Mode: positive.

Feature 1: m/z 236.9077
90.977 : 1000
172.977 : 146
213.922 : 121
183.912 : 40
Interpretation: Likely inorganic or metal-containing ion. Confidence 0.80. RT 1.3 min.

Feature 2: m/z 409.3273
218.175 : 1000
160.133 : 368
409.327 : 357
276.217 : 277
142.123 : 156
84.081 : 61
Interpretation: Ion C20H45N2O6+, likely [M+H]+ of C20H44N2O6; structure open. Confidence 0.83. RT 1.4 min.
Possible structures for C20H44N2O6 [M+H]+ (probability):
  10% CC(O)COC(C)CN(CCN(CC(C)O)CC(C)OCC(C)O)CC(C)O (in silico)
  90% none of these
Annotated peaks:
  84.081: C5H10N+
  142.123: C8H16NO+
  160.133: C8H18NO2+
  218.175: C11H24NO3+
  276.217: C14H30NO4+
  409.327: C20H45N2O6+ precursor

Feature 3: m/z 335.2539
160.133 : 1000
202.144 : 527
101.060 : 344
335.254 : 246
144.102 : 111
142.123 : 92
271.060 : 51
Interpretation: Ion C16H35N2O5+, likely [M+H]+ of C16H34N2O5; structure open. Confidence 0.86. RT 1.4 min.
Possible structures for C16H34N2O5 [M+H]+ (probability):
  15% CC(=O)OC(C)CN(CCN(CC(C)O)CC(C)O)CC(C)O (in silico)
  85% none of these
Annotated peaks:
  101.060: C5H9O2+
  142.123: C8H16NO+
  144.102: C7H14NO2+
  160.133: C8H18NO2+
  202.144: C10H20NO3+
  335.254: C16H35N2O5+ precursor

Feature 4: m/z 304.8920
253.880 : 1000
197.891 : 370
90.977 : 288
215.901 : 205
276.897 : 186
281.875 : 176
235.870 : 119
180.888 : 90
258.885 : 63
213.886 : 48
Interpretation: Likely inorganic or metal-containing ion. Confidence 0.80. RT 1.4 min.

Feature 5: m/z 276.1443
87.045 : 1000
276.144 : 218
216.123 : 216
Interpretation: Likely 2-[bis(2-acetyloxyethyl)amino]ethyl acetate, CC(=O)OCCN(CCOC(C)=O)CCOC(C)=O (C12H21NO6, [M+H]+). Class: Carboxylic acids and derivatives. Confidence 0.76. RT 1.4 min.
Possible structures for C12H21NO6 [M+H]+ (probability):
  76% 2-[bis(2-acetyloxyethyl)amino]ethyl acetate, CC(=O)OCCN(CCOC(C)=O)CCOC(C)=O
  24% none of these
Annotated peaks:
  87.045: C4H7O2+ (*CCOC(C)=O)
  216.123: C10H18NO4+ (*CCN(CCOC(C)=O)CCOC(C)=O)
  276.144: C12H22NO6+ precursor

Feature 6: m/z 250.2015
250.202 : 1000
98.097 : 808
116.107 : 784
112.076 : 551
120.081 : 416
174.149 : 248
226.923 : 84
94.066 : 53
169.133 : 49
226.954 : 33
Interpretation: Ion formula probably C12H28NO4+. Confidence 0.53. RT 1.4 min.
Annotated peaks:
  94.066: C6H8N+
  98.097: C6H12N+
  112.076: C6H10NO+
  116.107: C6H14NO+
  120.081: C8H10N+
  174.149: C9H20NO2+ loss of C3H8O2
  250.202: C12H28NO4+ precursor

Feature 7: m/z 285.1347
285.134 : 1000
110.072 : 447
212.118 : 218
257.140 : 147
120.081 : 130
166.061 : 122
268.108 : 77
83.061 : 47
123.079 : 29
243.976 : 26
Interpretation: [M+H]+ of C15H16N4O2; probably CYCLO(-HIS-PHE), O=C1NC(Cc2cnc[nH]2)C(=O)NC1Cc1ccccc1 or a near isomer. Confidence 0.71. RT 1.4 min.
Possible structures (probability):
  71% CYCLO(-HIS-PHE), O=C1NC(Cc2cnc[nH]2)C(=O)NC1Cc1ccccc1 as [M+H]+
  9% Phe-his, NC(Cc1ccccc1)C(=O)NC(Cc1cnc[nH]1)C(=O)O as [M+H-H2O]+
  20% none of these
Annotated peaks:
  83.061: C4H7N2+
  110.072: C5H8N3+
  120.081: C8H10N+
  166.061: C7H8N3O2+
  212.118: C13H14N3+ loss of C2H3NO2
  257.140: C14H17N4O+ loss of CO
  268.108: C15H14N3O2+ loss of NH3
  285.134: C15H17N4O2+ precursor

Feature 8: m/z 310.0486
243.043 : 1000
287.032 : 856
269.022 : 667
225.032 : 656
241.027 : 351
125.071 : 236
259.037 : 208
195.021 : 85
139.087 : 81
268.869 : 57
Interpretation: Low-mass fragments fit 125.071 C6H9N2O+. RT 1.4 min.

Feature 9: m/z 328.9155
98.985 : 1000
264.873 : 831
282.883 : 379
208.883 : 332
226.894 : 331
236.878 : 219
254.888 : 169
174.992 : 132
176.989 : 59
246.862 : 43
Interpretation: Likely inorganic or metal-containing ion. Confidence 0.80. RT 1.4 min.

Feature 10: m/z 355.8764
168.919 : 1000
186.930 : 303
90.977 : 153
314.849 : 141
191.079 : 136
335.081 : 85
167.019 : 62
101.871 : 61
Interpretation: Likely inorganic or metal-containing ion. Confidence 0.80. RT 1.4 min.

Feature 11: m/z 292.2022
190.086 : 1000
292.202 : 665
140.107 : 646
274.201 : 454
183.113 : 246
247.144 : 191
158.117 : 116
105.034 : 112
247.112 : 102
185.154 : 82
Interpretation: Neutral losses: C2H7N to 247.144. RT 1.5 min.

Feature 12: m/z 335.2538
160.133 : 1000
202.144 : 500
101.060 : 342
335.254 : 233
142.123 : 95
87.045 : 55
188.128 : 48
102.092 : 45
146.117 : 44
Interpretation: Ion C16H35N2O5+, likely [M+H]+ of C16H34N2O5; structure open. Confidence 0.86. RT 1.5 min.
Possible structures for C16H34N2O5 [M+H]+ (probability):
  15% CC(=O)OC(C)CN(CCN(CC(C)O)CC(C)O)CC(C)O (in silico)
  85% none of these
Annotated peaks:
  87.045: C4H7O2+
  101.060: C5H9O2+
  102.092: C5H12NO+
  142.123: C8H16NO+
  146.117: C7H16NO2+
  160.133: C8H18NO2+
  188.128: C9H18NO3+
  202.144: C10H20NO3+
  335.254: C16H35N2O5+ precursor

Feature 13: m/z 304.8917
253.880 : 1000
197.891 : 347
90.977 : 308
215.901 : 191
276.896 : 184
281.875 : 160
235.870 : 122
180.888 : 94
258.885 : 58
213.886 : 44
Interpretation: Likely inorganic or metal-containing ion. Confidence 0.80. RT 1.5 min.

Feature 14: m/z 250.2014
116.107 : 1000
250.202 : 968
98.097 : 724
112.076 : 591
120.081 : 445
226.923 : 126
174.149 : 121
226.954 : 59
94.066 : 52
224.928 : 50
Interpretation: Ion formula probably C12H28NO4+. Confidence 0.53. RT 1.5 min.
Annotated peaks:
  94.066: C6H8N+
  98.097: C6H12N+
  112.076: C6H10NO+
  116.107: C6H14NO+
  120.081: C8H10N+
  174.149: C9H20NO2+ loss of C3H8O2
  250.202: C12H28NO4+ precursor

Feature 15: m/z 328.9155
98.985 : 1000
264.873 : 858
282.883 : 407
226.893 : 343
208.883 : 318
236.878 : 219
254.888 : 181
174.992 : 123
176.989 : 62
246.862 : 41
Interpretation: Likely inorganic or metal-containing ion. Confidence 0.80. RT 1.5 min.

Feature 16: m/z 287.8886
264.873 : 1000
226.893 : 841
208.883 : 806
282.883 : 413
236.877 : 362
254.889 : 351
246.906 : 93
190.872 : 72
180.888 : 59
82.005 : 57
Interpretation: Likely inorganic or metal-containing ion. Confidence 0.80. RT 1.5 min.

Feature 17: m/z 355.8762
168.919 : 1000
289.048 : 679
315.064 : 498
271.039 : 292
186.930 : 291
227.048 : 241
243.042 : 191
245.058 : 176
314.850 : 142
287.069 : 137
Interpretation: Likely inorganic or metal-containing ion. This scan alone may not settle the call. Confidence 0.78. RT 1.5 min.

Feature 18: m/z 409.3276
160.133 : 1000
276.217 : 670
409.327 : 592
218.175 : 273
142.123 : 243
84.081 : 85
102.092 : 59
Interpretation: Ion C20H45N2O6+, likely [M+H]+ of C20H44N2O6; structure open. This scan alone may not settle the call. Confidence 0.75. RT 1.5 min.
Annotated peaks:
  84.081: C5H10N+
  102.092: C5H12NO+
  142.123: C8H16NO+
  160.133: C8H18NO2+
  218.175: C11H24NO3+
  276.217: C14H30NO4+
  409.327: C20H45N2O6+ precursor

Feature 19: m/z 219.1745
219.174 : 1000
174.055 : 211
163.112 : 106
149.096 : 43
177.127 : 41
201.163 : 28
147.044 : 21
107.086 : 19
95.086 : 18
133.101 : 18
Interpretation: Ion C15H23O+, likely [M+H]+ of C15H22O; structure open. RT 1.5 min.

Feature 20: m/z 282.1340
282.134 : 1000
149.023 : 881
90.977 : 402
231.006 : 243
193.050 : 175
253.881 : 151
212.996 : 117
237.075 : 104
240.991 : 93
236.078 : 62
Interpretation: Reads as calcium adduct ion (CaC8H24N3O5+). Confidence 0.56. RT 1.6 min.

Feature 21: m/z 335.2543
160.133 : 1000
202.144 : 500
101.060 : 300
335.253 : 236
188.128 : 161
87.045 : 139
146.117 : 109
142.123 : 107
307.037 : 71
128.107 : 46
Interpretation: Ion C16H35N2O5+, likely [M+H]+ of C16H34N2O5; structure open. Confidence 0.86. RT 1.6 min.
Possible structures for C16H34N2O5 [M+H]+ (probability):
  15% CC(=O)OC(C)CN(CCN(CC(C)O)CC(C)O)CC(C)O (in silico)
  85% none of these
Annotated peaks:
  87.045: C4H7O2+
  101.060: C5H9O2+
  128.107: C7H14NO+
  142.123: C8H16NO+
  146.117: C7H16NO2+
  160.133: C8H18NO2+
  188.128: C9H18NO3+
  202.144: C10H20NO3+
  335.253: C16H35N2O5+ precursor

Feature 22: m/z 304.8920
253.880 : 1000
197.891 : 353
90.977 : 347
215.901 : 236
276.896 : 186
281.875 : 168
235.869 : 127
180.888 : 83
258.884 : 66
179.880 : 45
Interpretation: Likely inorganic or metal-containing ion. Confidence 0.80. RT 1.6 min.

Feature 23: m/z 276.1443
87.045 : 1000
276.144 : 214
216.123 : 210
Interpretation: Likely 2-[bis(2-acetyloxyethyl)amino]ethyl acetate, CC(=O)OCCN(CCOC(C)=O)CCOC(C)=O (C12H21NO6, [M+H]+). Confidence 0.76. RT 1.6 min.
Possible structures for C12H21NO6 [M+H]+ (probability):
  76% 2-[bis(2-acetyloxyethyl)amino]ethyl acetate, CC(=O)OCCN(CCOC(C)=O)CCOC(C)=O
  24% none of these
Annotated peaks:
  87.045: C4H7O2+ (*CCOC(C)=O)
  216.123: C10H18NO4+ (*CCN(CCOC(C)=O)CCOC(C)=O)
  276.144: C12H22NO6+ precursor

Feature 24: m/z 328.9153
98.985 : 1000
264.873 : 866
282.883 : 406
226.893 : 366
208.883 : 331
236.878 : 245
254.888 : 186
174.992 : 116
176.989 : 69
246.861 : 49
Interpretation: Likely inorganic or metal-containing ion. Confidence 0.80. RT 1.6 min.

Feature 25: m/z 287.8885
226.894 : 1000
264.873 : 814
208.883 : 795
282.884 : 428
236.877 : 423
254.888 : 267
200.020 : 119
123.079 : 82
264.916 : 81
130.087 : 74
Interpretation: Likely inorganic or metal-containing ion. Confidence 0.80. RT 1.6 min.

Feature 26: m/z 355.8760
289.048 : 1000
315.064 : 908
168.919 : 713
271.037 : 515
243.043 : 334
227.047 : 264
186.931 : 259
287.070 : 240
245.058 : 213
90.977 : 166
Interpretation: Likely inorganic or metal-containing ion. This scan alone may not settle the call. Confidence 0.78. RT 1.6 min.

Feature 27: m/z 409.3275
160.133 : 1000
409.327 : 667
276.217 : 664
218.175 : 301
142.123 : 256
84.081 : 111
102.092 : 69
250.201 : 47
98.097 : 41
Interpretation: Tentative formulas, best first: C20H45N2O6+ (score 0.33, explains 95%). Low-mass fragments fit 160.133 C8H18NO2+, 142.123 C8H16NO+, 102.092 C5H12NO+, 84.081 C5H10N+. RT 1.6 min.

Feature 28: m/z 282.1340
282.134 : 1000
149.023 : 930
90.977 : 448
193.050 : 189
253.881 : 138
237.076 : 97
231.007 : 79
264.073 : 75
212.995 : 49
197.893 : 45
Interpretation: Ion formula probably C14H20NO5+. Confidence 0.51. RT 1.6 min.
Annotated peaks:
  149.023: C8H5O3+
  193.050: C10H9O4+ loss of C4H11NO
  237.076: C12H13O5+ loss of C2H7N
  282.134: C14H20NO5+ precursor

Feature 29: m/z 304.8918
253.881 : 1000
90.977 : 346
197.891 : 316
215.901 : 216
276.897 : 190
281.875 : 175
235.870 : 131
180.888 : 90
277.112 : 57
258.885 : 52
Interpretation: Likely inorganic or metal-containing ion. Confidence 0.80. RT 1.7 min.

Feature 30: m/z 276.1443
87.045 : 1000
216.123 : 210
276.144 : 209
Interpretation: Likely 2-[bis(2-acetyloxyethyl)amino]ethyl acetate, CC(=O)OCCN(CCOC(C)=O)CCOC(C)=O (C12H21NO6, [M+H]+). Class: Carboxylic acids and derivatives. Confidence 0.76. RT 1.7 min.
Possible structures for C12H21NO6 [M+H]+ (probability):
  76% 2-[bis(2-acetyloxyethyl)amino]ethyl acetate, CC(=O)OCCN(CCOC(C)=O)CCOC(C)=O
  24% none of these
Annotated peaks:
  87.045: C4H7O2+ (*CCOC(C)=O)
  216.123: C10H18NO4+ (*CCN(CCOC(C)=O)CCOC(C)=O)
  276.144: C12H22NO6+ precursor

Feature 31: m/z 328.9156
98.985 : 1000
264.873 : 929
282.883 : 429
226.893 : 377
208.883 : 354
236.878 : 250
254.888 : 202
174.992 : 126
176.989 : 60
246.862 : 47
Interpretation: Likely inorganic or metal-containing ion. Confidence 0.80. RT 1.7 min.

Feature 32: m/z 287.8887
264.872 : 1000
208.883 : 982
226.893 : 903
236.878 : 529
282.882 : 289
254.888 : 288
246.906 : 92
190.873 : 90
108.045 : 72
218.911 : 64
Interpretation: Likely inorganic or metal-containing ion. Confidence 0.80. RT 1.7 min.

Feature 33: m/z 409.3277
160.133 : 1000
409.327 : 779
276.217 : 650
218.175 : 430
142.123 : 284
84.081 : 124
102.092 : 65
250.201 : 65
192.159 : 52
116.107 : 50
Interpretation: Tentative formulas, best first: C20H45N2O6+ (score 0.08, explains 88%). Low-mass fragments fit 142.123 C8H16NO+, 102.092 C5H12NO+, 84.081 C5H10N+. RT 1.7 min.

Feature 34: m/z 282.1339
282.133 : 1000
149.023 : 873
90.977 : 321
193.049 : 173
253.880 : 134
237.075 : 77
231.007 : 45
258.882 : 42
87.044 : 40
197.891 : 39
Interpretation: Ion formula probably C14H20NO5+. Confidence 0.51. RT 1.7 min.
Annotated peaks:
  87.044: C4H7O2+
  149.023: C8H5O3+
  193.049: C10H9O4+ loss of C4H11NO
  237.075: C12H13O5+ loss of C2H7N
  282.133: C14H20NO5+ precursor

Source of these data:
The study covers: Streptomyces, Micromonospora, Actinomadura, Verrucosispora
Instrument: Q Exactive
Medium: medium A1
Material: bacterial culture crude extract
Extract: ethyl acetate
Strain: PTE-002
Time: 7 days
Method: Q Exactive, C18, positive mode
Data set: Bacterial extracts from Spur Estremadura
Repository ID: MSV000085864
